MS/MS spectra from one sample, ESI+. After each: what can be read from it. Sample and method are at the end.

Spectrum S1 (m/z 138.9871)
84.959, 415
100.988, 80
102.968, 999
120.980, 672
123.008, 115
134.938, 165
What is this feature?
Likely inorganic or metal-containing ion. A better scan would help confirm this. Eluted at 1.5 min.

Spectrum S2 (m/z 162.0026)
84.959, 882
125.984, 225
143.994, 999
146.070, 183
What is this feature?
Likely inorganic or metal-containing ion. A better scan would help confirm this. Eluted at 2.4 min.

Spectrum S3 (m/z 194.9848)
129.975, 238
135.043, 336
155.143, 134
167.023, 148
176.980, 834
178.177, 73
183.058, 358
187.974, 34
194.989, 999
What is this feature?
Likely inorganic or metal-containing ion. A better scan would help confirm this. Eluted at 1.8 min.

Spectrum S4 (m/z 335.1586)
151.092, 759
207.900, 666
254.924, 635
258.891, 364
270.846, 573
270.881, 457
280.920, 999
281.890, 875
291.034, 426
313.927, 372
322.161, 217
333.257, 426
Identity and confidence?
Best ion formula, uncertain: C20H24NaO3+. Another ion of the same compound would help confirm this. Eluted at 2.0 min.

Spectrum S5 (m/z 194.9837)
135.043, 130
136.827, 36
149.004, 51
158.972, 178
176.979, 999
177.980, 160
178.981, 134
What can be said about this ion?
Likely inorganic or metal-containing ion. Eluted at 3.9 min.

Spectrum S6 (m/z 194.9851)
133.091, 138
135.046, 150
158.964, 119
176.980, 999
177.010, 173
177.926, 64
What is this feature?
Likely inorganic or metal-containing ion. A better scan would help confirm this. Eluted at 2.2 min.

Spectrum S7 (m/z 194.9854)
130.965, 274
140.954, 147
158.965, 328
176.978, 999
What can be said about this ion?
Likely inorganic or metal-containing ion. A better scan would help confirm this. Eluted at 4.2 min.

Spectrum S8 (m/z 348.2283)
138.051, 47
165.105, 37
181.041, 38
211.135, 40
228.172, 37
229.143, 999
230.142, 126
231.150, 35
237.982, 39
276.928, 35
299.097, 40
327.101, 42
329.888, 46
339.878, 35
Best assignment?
Ranked ion formulas (unconfirmed): C19H30N3O3+, score 0.13. Eluted at 3.0 min.

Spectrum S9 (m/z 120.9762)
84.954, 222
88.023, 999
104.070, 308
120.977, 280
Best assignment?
Likely inorganic or metal-containing ion. A better scan would help confirm this. Eluted at 3.9 min.

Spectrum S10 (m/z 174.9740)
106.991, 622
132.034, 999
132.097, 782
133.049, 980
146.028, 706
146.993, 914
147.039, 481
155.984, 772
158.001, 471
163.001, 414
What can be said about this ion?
Likely inorganic or metal-containing ion. A better scan would help confirm this. Eluted at 1.8 min.

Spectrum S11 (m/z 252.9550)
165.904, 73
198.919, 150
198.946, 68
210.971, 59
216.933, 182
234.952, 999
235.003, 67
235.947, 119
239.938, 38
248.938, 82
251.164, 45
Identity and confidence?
Likely inorganic or metal-containing ion. A better scan would help confirm this. Eluted at 1.6 min.

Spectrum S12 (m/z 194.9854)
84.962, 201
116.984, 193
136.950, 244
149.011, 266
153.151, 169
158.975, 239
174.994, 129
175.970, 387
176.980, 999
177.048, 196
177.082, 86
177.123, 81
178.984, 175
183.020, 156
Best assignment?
Likely inorganic or metal-containing ion. A better scan would help confirm this. Eluted at 1.5 min.

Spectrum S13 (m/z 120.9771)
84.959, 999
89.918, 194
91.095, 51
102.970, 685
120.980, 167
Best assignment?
Likely inorganic or metal-containing ion. A better scan would help confirm this. Eluted at 4.4 min.

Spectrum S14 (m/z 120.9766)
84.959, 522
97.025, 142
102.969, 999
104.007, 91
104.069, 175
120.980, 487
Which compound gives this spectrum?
Likely inorganic or metal-containing ion. A better scan would help confirm this. Eluted at 2.7 min.

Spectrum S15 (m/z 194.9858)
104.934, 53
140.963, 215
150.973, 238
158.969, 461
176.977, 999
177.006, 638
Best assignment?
Likely inorganic or metal-containing ion. A better scan would help confirm this. Eluted at 1.6 min.

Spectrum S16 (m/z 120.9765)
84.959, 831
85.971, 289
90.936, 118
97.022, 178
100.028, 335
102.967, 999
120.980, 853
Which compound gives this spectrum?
Likely inorganic or metal-containing ion. Eluted at 2.0 min.

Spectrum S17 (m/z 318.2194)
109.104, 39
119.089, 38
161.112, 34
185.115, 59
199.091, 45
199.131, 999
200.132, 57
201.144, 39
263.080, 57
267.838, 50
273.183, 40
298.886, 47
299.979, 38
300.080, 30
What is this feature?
Ranked ion formulas (unconfirmed): C16H33NO3P+, score 0.22. Eluted at 2.6 min.

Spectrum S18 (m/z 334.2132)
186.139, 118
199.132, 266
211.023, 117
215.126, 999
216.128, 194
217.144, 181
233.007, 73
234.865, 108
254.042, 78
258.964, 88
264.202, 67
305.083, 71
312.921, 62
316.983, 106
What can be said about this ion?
Ranked ion formulas (unconfirmed): C18H28N3O3+, score 0.12. Eluted at 2.6 min.

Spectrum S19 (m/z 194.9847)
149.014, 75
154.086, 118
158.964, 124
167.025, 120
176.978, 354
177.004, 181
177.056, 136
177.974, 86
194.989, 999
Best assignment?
Likely inorganic or metal-containing ion. A better scan would help confirm this. Eluted at 1.7 min.

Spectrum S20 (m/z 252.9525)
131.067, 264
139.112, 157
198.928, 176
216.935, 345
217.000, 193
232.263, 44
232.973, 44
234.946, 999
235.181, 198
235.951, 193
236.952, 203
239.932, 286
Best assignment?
Likely inorganic or metal-containing ion. Eluted at 4.1 min.

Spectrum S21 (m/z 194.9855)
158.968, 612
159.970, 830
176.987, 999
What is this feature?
Likely inorganic or metal-containing ion. Eluted at 4.1 min.

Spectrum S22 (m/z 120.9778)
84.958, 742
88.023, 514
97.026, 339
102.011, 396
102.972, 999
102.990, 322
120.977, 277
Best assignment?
Likely inorganic or metal-containing ion. A better scan would help confirm this. Eluted at 4.0 min.

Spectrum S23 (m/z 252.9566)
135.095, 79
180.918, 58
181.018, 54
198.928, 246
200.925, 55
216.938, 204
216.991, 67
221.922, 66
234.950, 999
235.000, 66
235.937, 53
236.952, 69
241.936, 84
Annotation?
Likely inorganic or metal-containing ion. Eluted at 2.1 min.

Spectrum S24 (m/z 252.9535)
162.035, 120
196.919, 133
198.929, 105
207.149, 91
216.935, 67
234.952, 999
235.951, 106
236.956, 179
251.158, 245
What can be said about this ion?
Likely inorganic or metal-containing ion. A better scan would help confirm this. Eluted at 3.9 min.

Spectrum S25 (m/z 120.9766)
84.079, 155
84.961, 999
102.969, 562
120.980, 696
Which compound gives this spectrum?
Likely inorganic or metal-containing ion. A better scan would help confirm this. Eluted at 3.8 min.

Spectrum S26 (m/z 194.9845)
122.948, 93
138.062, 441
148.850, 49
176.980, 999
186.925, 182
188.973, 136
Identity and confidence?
Likely inorganic or metal-containing ion. A better scan would help confirm this. Eluted at 2.2 min.

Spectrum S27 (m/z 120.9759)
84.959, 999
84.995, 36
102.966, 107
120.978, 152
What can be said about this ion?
Likely inorganic or metal-containing ion. A better scan would help confirm this. Eluted at 3.9 min.

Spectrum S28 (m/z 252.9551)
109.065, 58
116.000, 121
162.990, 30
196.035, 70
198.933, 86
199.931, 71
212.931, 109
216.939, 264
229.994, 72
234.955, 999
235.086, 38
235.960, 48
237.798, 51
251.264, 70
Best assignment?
Likely inorganic or metal-containing ion. Eluted at 2.2 min.

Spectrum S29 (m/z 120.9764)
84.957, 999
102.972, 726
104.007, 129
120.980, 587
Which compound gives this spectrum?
Likely inorganic or metal-containing ion. A better scan would help confirm this. Eluted at 2.9 min.

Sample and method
Source: Homo sapiens
Mass spectrometer: maXis
Preparation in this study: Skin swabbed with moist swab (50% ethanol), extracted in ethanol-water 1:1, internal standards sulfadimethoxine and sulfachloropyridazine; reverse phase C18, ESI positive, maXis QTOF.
Sample metadata: extract: ethanol-water 1:1; method: C18 reverse phase, ESI positive, maXis; material: facial skin swab; clinical group: healthy
Data set: Shiseido skin samples
Tags: skin, beauty products
